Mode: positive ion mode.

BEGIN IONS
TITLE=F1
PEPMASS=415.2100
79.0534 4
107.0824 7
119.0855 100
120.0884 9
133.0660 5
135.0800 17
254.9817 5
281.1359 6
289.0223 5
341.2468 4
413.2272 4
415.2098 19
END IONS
Ion formula probably C22H32NaO6+. (p = 0.87). RT = 6.0 min.
Fragment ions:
  415.2098 C22H32NaO6+ (precursor)
  281.1359 C13H22NaO5+ (C9H10O lost)
  135.0800 C9H11O+
  119.0855 C9H11+
  79.0534 C6H7+

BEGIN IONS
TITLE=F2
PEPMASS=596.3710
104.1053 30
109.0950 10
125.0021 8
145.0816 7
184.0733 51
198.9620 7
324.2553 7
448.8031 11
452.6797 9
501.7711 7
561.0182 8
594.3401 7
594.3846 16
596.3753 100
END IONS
No confident formula. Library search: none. RT = 7.6 min

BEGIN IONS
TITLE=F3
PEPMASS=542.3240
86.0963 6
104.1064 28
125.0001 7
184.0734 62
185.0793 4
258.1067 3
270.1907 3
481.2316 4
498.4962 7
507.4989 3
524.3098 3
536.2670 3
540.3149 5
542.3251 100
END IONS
Ion C28H49NO7P+, likely [M+H]+ of C28H48NO7P; structure open. This scan alone may not settle the call. (p = 0.81). RT = 6.5 min.
Fragment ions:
  542.3251 C28H49NO7P+ (precursor)
  184.0734 C5H15NO4P+
  125.0001 C2H6O4P+
  104.1064 C5H14NO+
  86.0963 C5H12N+

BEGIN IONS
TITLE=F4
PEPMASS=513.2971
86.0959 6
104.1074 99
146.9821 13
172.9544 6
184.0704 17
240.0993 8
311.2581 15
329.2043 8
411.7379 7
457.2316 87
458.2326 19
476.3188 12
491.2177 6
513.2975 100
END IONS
Fragments with one fitting formula: 104.1074 C5H14NO+, 86.0959 C5H12N+. Often a marker: 104.1074 (choline); isomers are possible. Candidate ion formulas, none certain: C29H41N2O6+ 0.11. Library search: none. RT = 6.7 min

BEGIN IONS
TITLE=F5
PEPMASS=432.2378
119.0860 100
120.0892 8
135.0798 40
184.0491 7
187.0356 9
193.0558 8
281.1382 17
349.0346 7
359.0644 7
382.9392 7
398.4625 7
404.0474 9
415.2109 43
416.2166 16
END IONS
Ion formula probably C24H34NO6+. (p = 0.57). RT = 6.2 min.
Fragment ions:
  415.2109 C24H31O6+ (NH3 lost)
  281.1382 C15H21O5+ (C9H13NO lost)
  135.0798 C9H11O+
  119.0860 C9H11+

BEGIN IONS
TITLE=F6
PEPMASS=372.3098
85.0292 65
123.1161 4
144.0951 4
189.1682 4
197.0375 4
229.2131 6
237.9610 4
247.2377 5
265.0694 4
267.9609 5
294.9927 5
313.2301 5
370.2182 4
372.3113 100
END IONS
Composition C21H42NO4+; not identified further. This scan alone may not settle the call. (p = 0.96). RT = 6.7 min.
Fragment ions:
  372.3113 C21H42NO4+ (precursor)
  123.1161 C9H15+
  85.0292 C4H5O2+

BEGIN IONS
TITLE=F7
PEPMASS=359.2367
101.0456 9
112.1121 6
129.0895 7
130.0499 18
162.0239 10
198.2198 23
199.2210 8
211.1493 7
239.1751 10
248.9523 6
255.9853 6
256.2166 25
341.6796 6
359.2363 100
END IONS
Fragments with one fitting formula: 130.0499 C5H8NO3+, 112.1121 C7H14N+. No confident formula. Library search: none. RT = 7.6 min

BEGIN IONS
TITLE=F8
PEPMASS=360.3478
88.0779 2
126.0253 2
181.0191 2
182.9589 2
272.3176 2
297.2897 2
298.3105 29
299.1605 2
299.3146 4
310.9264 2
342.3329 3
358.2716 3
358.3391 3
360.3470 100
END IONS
Ion formula probably C21H46NO3+. (p = 0.83). RT = 6.8 min.
Fragment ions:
  360.3470 C21H46NO3+ (precursor)
  298.3105 C19H40NO+ (C2H6O2 lost)

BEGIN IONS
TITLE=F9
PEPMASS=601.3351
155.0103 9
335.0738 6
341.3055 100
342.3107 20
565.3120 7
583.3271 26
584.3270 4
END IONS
Probably LPI 18:0, C27H53O12P, as [M+H]+. This scan alone may not settle the call. (p = 0.74). RT = 8.0 min.
Fragment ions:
  565.3120 C27H50O10P+ (2 H2O lost)
  341.3055 C21H41O3+
  335.0738 C9H20O11P+
  155.0103 C3H8O5P+

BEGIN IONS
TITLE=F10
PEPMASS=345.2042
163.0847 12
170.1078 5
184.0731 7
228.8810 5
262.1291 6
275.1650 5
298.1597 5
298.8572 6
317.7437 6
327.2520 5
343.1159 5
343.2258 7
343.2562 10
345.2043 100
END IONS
No confident formula. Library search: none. RT = 7.6 min

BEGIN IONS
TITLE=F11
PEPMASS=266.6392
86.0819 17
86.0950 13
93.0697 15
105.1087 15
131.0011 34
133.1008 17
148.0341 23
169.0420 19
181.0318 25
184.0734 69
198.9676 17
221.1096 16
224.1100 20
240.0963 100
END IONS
No confident formula. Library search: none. RT = 6.5 min

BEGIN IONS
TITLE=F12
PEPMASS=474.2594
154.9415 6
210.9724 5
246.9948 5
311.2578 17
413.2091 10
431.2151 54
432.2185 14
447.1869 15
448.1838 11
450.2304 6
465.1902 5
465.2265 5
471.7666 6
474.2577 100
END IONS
Composition C21H42NNaO7P+; not identified further. RT = 6.6 min

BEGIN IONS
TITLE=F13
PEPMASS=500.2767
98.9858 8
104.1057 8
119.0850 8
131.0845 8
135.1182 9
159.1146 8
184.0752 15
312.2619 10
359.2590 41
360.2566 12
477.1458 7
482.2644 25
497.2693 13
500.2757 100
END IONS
Ion formula probably C25H43NO7P+. This scan alone may not settle the call. RT = 6.5 min

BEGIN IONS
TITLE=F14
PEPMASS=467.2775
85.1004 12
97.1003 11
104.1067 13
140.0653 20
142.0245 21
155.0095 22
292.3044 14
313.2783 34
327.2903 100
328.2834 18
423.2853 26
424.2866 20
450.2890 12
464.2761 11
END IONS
Ion formula probably C22H44O8P+. Another ion of the same compound would help confirm this. RT = 7.6 min

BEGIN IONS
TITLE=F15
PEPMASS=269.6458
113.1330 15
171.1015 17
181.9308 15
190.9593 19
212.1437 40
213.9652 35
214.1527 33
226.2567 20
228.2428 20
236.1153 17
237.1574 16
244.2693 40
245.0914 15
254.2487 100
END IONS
No confident formula. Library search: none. RT = 7.9 min

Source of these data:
Organism or sample type: Mus musculus
MS platform: maXis
Run details: treatment: poly I:C, Streptococcus; material: fetal intestine
Data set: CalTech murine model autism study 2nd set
